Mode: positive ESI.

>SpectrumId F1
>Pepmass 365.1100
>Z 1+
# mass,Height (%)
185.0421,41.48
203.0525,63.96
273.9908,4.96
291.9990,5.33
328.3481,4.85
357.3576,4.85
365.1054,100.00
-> Ranked ion formulas (unconfirmed): C16H21N4O2S2+ 0.13. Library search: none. It comes off at 0.3 min.

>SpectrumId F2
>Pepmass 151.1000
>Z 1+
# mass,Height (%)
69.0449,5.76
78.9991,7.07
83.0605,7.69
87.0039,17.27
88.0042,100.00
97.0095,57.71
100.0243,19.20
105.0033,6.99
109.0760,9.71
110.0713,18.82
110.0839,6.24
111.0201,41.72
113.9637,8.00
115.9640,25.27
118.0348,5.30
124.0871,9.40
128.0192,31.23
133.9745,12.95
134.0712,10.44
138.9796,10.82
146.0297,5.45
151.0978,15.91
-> Formula: undetermined. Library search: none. It comes off at 6.7 min.

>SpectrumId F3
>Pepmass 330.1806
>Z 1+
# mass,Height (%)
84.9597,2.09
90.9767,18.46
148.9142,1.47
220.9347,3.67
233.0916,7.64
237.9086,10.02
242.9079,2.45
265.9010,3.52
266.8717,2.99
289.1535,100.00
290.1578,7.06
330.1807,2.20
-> Ranked ion formulas (unconfirmed): C18H24N3O3+ 0.09. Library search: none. It comes off at 7.1 min.

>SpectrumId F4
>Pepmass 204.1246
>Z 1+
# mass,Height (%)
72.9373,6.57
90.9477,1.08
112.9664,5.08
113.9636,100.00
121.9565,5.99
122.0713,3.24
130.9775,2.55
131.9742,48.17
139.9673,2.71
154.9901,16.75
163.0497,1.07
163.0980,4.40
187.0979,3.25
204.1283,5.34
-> Best ion formula, uncertain: C10H14N5+. This spectrum alone may not be enough to confirm it. Much of the strong signal is not assigned to this ion. It comes off at 7.9 min.

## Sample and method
Source given for the study: food fermentation metagenome
MS platform: Q Exactive
Preparation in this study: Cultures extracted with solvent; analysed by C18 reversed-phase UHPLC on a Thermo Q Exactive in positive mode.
Method: C18 RP-UHPLC positive, Q Exactive
Data set: cheese cultures - Jan 2018
Tags: cheese, bacteria, fungi, untargeted
